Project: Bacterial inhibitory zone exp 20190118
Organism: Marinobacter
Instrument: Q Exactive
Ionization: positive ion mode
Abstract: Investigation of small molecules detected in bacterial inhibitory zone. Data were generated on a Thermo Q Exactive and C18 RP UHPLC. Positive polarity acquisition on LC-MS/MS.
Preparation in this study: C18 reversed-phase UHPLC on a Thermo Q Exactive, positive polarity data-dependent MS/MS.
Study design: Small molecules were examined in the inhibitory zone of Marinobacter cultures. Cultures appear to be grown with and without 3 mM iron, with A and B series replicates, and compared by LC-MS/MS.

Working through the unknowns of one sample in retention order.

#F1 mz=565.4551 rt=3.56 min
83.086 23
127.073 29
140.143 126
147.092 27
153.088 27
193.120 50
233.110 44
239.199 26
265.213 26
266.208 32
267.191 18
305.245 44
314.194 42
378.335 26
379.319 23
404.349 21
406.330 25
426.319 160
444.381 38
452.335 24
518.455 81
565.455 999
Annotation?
Tentative composition C31H62N2NaO5+.
Peaks:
- 83.086 C6H11+
- 127.073 C5H12NaO2+
- 140.143 C9H18N+
- 147.092 C9H11N2+
- 153.088 C7H14NaO2+
- 193.120 C10H18NaO2+
- 233.110 C7H18N2NaO5+
- 239.199 C13H28NaO2+
- 266.208 C14H29NNaO2+
- 267.191 C11H27N2O5+
- 314.194 C14H29NNaO5+
- 404.349 C24H47NNaO2+ (loss of C7H15NO3)
- 406.330 C23H45NNaO3+ (loss of C8H17NO2)
- 426.319 C22H45NNaO5+ (loss of C9H17N)
- 444.381 C27H51NNaO2+ (loss of C4H11NO3)
- 452.335 C24H47NNaO5+ (loss of C7H15N)
- 565.455 C31H62N2NaO5+ precursor

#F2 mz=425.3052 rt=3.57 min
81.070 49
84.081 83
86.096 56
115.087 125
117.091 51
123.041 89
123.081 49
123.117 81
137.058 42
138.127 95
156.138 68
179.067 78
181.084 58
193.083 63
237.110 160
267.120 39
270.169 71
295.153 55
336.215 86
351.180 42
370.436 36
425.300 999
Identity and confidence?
Small ions: 138.127 C9H16N+, 123.117 C9H15+, 123.081 C8H11O+, 115.087 C5H11N2O+, 86.096 C5H12N+, 84.081 C5H10N+, 81.070 C6H9+. Commonly read as 86.096 (leucine or isoleucine immonium), 84.081 (lysine or pipecolate immonium), though other structures fit.

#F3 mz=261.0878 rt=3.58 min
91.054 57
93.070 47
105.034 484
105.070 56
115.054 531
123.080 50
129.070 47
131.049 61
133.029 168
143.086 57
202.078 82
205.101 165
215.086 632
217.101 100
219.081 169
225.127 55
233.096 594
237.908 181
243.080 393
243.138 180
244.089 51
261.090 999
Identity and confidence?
Small ions: 143.086 C11H11+, 129.070 C10H9+, 115.054 C9H7+, 105.070 C8H9+, 93.070 C7H9+, 91.054 C7H7+.

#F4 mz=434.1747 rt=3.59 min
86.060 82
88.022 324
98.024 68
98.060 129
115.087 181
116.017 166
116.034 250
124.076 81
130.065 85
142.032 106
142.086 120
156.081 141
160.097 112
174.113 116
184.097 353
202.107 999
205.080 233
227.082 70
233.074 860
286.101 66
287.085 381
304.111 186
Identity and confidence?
Ranked ion formulas (unconfirmed): C21H28N3O5S+, score 0.79. Top candidate: [M+H]+ of C21H27N3O5S. Assuming C21H28N3O5S+: peaks explained: 304.111 C15H18N3O2S+, 287.085 C15H15N2O2S+, 286.101 C15H16N3OS+, 233.074 C12H13N2OS+, 227.082 C13H11N2O2+, 205.080 C11H13N2S+, 202.107 C9H16NO4+, 184.097 C9H14NO3+, 174.113 C8H16NO3+, 160.097 C7H14NO3+, 156.081 C11H10N+, 142.086 C7H12NO2+, 142.032 C6H8NOS+, 130.065 C9H8N+, 124.076 C7H10NO+, 116.034 C4H6NO3+, 116.017 C4H6NOS+, 115.087 C5H11N2O+, 98.060 C5H8NO+, 98.024 C4H4NO2+, 88.022 C3H6NS+, 86.060 C4H8NO+.

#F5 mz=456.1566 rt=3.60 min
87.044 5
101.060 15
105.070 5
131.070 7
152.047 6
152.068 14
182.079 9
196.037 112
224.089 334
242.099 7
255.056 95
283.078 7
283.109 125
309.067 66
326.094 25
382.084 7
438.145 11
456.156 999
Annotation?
Ranked ion formulas (unconfirmed): C21H27N3NaO5S+, score 0.17.

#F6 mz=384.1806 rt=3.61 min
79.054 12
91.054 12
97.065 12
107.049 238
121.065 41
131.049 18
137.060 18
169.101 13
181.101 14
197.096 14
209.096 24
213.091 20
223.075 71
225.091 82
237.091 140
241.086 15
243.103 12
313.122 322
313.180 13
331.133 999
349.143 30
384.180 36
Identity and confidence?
Tentatively 2,6-bis[[2-hydroxy-3-(hydroxymethyl)phenyl]methyl]phenol, OCc1cccc(Cc2cccc(Cc3cccc(CO)c3O)c2O)c1O or a related isomer (C22H22O5, [M+NH4]+).
Peaks:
- 107.049 C7H7O+
- 121.065 C8H9O+
- 223.075 C15H11O2+ (loss of C7H15NO3)
- 225.091 C15H13O2+ (loss of C7H13NO3)
- 237.091 C16H13O2+ (loss of C6H13NO3)
- 313.122 C22H17O2+ (loss of H9NO3)
- 331.133 C22H19O3+ (loss of 2 H2O + NH3)
- 384.180 C22H26NO5+ precursor
Candidates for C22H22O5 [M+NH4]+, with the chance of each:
- 2,6-bis[[2-hydroxy-3-(hydroxymethyl)phenyl]methyl]phenol, OCc1cccc(Cc2cccc(Cc3cccc(CO)c3O)c2O)c1O 0.41
- 2,4-bis[[4-hydroxy-3-(hydroxymethyl)phenyl]methyl]phenol, OCc1cc(Cc2ccc(O)c(Cc3ccc(O)c(CO)c3)c2)ccc1O 0.09
- none of these 0.50

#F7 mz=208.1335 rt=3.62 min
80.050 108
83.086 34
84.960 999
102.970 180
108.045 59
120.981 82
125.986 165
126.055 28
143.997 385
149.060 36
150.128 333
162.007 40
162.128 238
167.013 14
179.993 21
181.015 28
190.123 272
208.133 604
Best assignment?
Ion formula C12H18NO2+; adduct and structure open. A better scan would help confirm this. Some main peaks are unassigned, so the spectrum may be mixed.

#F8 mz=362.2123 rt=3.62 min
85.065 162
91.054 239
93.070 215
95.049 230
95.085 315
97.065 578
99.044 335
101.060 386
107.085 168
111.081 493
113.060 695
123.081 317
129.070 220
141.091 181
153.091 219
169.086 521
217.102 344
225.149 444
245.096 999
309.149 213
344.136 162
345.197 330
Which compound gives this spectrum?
Small ions: 129.070 C10H9+, 123.081 C8H11O+, 113.060 C6H9O2+, 111.081 C7H11O+, 107.085 C8H11+, 101.060 C5H9O2+, 95.085 C7H11+, 93.070 C7H9+, 91.054 C7H7+, 85.065 C5H9O+. Commonly read as 91.054 (benzyl or tropylium), though other structures fit. Ranked ion formulas (unconfirmed): C24H28NO2+, score 0.34.

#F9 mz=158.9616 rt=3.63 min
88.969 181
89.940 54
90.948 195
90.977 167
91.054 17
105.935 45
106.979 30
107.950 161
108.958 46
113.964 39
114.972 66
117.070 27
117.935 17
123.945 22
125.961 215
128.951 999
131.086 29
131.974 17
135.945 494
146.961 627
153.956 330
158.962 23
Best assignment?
Likely inorganic or metal-containing ion.

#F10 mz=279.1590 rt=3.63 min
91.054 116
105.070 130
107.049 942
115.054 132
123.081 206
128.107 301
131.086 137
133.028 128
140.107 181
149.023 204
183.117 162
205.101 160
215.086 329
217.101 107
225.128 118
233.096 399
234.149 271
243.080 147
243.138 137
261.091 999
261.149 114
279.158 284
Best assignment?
Losses from the precursor: H2O to 261.149, 2 H2O to 243.138, 3 H2O to 225.128. Small ions: 131.086 C10H11+, 115.054 C9H7+, 105.070 C8H9+, 91.054 C7H7+.

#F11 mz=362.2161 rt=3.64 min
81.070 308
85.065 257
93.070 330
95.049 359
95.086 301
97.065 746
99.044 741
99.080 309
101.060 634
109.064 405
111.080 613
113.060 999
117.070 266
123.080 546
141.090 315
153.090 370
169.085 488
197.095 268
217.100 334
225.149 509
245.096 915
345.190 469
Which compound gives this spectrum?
C17H32NO7+; most likely C17H28O7 as [M+NH4]+. No structure assigned. A better scan would help confirm this.
Peaks:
- 81.070 C6H9+
- 85.065 C5H9O+
- 93.070 C7H9+
- 95.049 C6H7O+
- 95.086 C7H11+
- 97.065 C6H9O+
- 99.044 C5H7O2+
- 99.080 C6H11O+
- 101.060 C5H9O2+
- 109.064 C7H9O+
- 111.080 C7H11O+
- 113.060 C6H9O2+
- 117.070 C9H9+
- 123.080 C8H11O+
- 141.090 C8H13O2+
- 153.090 C9H13O2+
- 169.085 C9H13O3+ (loss of C8H19NO4)
- 197.095 C14H13O+ (loss of C3H19NO6)
- 225.149 C13H21O3+ (loss of C4H11NO4)
- 345.190 C17H29O7+ (loss of NH3)

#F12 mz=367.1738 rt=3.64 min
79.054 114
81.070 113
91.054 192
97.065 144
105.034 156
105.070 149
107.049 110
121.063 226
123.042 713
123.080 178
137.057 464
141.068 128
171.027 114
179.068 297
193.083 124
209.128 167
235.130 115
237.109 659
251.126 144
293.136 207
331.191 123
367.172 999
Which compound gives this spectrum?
C17H28NaO7+; most likely C17H28O7 as [M+Na]+. No structure assigned. A better scan would help confirm this.
Peaks:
- 79.054 C6H7+
- 81.070 C6H9+
- 91.054 C7H7+
- 97.065 C6H9O+
- 105.034 C7H5O+
- 105.070 C8H9+
- 107.049 C7H7O+
- 121.063 C6H10NaO+
- 123.042 C5H8NaO2+
- 123.080 C8H11O+
- 137.057 C6H10NaO2+
- 171.027 C5H8NaO5+ (loss of C12H20O2)
- 179.068 C8H12NaO3+ (loss of C9H16O4)
- 193.083 C9H14NaO3+ (loss of C8H14O4)
- 235.130 C12H20NaO3+ (loss of C5H8O4)
- 237.109 C11H18NaO4+ (loss of C6H10O3)
- 251.126 C12H20NaO4+ (loss of C5H8O3)
- 293.136 C14H22NaO5+ (loss of C3H6O2)
- 367.172 C17H28NaO7+ precursor

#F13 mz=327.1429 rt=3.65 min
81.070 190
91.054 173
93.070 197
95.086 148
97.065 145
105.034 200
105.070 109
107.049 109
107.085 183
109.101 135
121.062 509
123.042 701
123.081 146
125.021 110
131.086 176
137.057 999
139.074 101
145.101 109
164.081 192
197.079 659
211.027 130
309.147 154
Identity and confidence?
C14H24NaO7+; most likely C14H24O7 as [M+Na]+. No structure assigned. A better scan would help confirm this.
Peaks:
- 81.070 C6H9+
- 91.054 C7H7+
- 93.070 C7H9+
- 95.086 C7H11+
- 97.065 C6H9O+
- 105.034 C7H5O+
- 105.070 C8H9+
- 107.049 C7H7O+
- 107.085 C8H11+
- 109.101 C8H13+
- 121.062 C6H10NaO+
- 123.042 C5H8NaO2+
- 123.081 C8H11O+
- 125.021 C4H6NaO3+
- 131.086 C10H11+ (loss of C4H13NaO7)
- 137.057 C6H10NaO2+ (loss of C8H14O5)
- 139.074 C6H12NaO2+ (loss of C8H12O5)
- 145.101 C11H13+ (loss of C3H11NaO7)
- 197.079 C8H14NaO4+ (loss of C6H10O3)

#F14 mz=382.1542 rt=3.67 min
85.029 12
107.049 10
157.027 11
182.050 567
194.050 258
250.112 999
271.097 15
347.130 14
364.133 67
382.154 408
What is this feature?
[M+H]+ of C16H23N5O4S, probably CSc1nc(NCC=C(C)C)c2ncn(C3OC(CO)C(O)C3O)c2n1.
Peaks:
- 182.050 C6H8N5S+
- 194.050 C7H8N5S+ (loss of C9H16O4)
- 250.112 C11H16N5S+ (loss of C5H8O4)
- 382.154 C16H24N5O4S+ precursor
Candidates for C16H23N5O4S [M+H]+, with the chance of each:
- CSc1nc(NCC=C(C)C)c2ncn(C3OC(CO)C(O)C3O)c2n1 0.77
- none of these 0.23

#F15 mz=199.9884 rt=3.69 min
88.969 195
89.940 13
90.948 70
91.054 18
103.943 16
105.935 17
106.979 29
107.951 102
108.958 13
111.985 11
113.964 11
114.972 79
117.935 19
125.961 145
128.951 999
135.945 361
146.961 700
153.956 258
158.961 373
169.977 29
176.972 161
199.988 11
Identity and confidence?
Likely inorganic or metal-containing ion.

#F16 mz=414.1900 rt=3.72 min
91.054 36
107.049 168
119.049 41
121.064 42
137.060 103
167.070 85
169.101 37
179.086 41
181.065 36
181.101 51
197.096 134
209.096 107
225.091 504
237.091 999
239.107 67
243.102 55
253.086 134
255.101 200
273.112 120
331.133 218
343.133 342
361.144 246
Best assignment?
Tentatively OCc1cc(CO)c(O)c(Cc2cc(Cc3cccc(CO)c3O)ccc2O)c1 or a related isomer (C23H24O6, [M+NH4]+).
Peaks:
- 107.049 C7H7O+
- 119.049 C8H7O+
- 121.064 C8H9O+
- 137.060 C8H9O2+
- 167.070 C9H11O3+
- 179.086 C14H11+
- 181.101 C14H13+
- 197.096 C14H13O+
- 209.096 C15H13O+
- 225.091 C15H13O2+ (loss of C8H15NO4)
- 237.091 C16H13O2+ (loss of C7H15NO4)
- 239.107 C16H15O2+ (loss of C7H13NO4)
- 243.102 C15H15O3+ (loss of C8H13NO3)
- 253.086 C16H13O3+ (loss of C7H15NO3)
- 255.101 C16H15O3+ (loss of C7H13NO3)
- 273.112 C16H17O4+ (loss of C7H11NO2)
- 331.133 C22H19O3+ (loss of CH9NO3)
- 343.133 C23H19O3+ (loss of H9NO3)
- 361.144 C23H21O4+ (loss of 2 H2O + NH3)

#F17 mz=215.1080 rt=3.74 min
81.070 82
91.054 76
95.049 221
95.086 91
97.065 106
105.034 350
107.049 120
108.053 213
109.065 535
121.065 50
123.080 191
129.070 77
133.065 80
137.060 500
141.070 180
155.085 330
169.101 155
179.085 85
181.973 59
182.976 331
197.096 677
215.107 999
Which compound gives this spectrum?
C14H15O2+; most likely C14H14O2 as [M+H]+. No structure assigned.
Peaks:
- 81.070 C6H9+ (loss of C8H6O2)
- 91.054 C7H7+ (loss of C7H8O2)
- 95.049 C6H7O+ (loss of C8H8O)
- 95.086 C7H11+ (loss of C7H4O2)
- 97.065 C6H9O+ (loss of C8H6O)
- 105.034 C7H5O+ (loss of C7H10O)
- 107.049 C7H7O+ (loss of C7H8O)
- 109.065 C7H9O+ (loss of C7H6O)
- 121.065 C8H9O+ (loss of C6H6O)
- 123.080 C8H11O+ (loss of C6H4O)
- 129.070 C10H9+ (loss of C4H6O2)
- 133.065 C9H9O+ (loss of C5H6O)
- 137.060 C8H9O2+ (loss of C6H6)
- 141.070 C11H9+ (loss of C3H6O2)
- 155.085 C12H11+ (loss of C2H4O2)
- 169.101 C13H13+ (loss of CH2O2)
- 179.085 C14H11+ (loss of 2 H2O)
- 197.096 C14H13O+ (loss of H2O)
- 215.107 C14H15O2+ precursor

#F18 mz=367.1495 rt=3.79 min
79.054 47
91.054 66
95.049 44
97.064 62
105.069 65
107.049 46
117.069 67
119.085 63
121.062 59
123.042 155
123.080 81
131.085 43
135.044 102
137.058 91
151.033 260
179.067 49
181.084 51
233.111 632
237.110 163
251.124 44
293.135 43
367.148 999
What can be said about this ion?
Tentative composition C17H23N2O7+. This spectrum alone may not be enough to confirm it.

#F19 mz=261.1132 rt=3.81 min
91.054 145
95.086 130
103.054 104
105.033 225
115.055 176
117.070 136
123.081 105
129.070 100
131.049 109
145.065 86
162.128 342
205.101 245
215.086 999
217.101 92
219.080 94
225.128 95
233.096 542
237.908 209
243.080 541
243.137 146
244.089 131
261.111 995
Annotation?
Losses from the precursor: C6H10O4 to 115.055. Small ions: 129.070 C10H9+, 123.081 C8H11O+, 117.070 C9H9+, 115.055 C9H7+, 103.054 C8H7+, 95.086 C7H11+, 91.054 C7H7+.

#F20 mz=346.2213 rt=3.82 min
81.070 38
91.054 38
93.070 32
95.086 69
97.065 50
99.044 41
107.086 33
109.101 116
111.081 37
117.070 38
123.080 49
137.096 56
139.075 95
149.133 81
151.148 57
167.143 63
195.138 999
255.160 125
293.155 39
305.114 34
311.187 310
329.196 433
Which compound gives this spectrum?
Tentative composition C17H32NO6+. This ion alone may not settle the call.
Peaks:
- 95.086 C7H11+
- 97.065 C6H9O+
- 99.044 C5H7O2+
- 109.101 C8H13+
- 123.080 C8H11O+
- 137.096 C9H13O+
- 139.075 C8H11O2+
- 149.133 C11H17+ (loss of C6H15NO6)
- 151.148 C11H19+ (loss of C6H13NO6)
- 167.143 C11H19O+ (loss of C6H13NO5)
- 195.138 C12H19O2+ (loss of C5H13NO4)
- 255.160 C14H23O4+ (loss of C3H9NO2)
- 329.196 C17H29O6+ (loss of NH3)

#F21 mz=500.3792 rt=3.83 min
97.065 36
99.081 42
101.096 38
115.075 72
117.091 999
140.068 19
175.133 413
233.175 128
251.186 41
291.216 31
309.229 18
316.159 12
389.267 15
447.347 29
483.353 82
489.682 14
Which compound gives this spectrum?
[M+NH4]+ of C24H50O9, probably PPG (8), CC(O)COC(C)COC(C)COC(C)COC(C)COC(C)COC(C)COC(C)CO. Class: Organooxygen compounds.
Peaks:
- 99.081 C6H11O+
- 115.075 C6H11O2+
- 117.091 C6H13O2+
- 175.133 C9H19O3+
- 233.175 C12H25O4+
- 251.186 C12H27O5+
- 483.353 C24H51O9+ (loss of NH3)
Candidates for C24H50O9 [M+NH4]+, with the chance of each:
- PPG (8), CC(O)COC(C)COC(C)COC(C)COC(C)COC(C)COC(C)COC(C)CO 0.77
- OCCCOCCCOCCCOCCCOCCCOCCCOCCCOCCCO 0.05
- CC(O)COC(C)COC(C)COC(C)COCC(C)OCC(C)OCC(C)OCC(C)O 0.04
- none of these 0.14

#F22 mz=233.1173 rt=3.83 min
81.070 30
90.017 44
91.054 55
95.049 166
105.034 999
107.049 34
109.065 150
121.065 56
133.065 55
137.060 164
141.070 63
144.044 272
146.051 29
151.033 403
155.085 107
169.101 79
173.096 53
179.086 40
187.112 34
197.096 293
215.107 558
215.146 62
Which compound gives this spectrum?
Losses from the precursor: H2O to 215.107, 2 H2O to 197.096. Small ions: 169.101 C13H13+, 155.085 C12H11+, 141.070 C11H9+, 121.065 C8H9O+, 91.054 C7H7+.
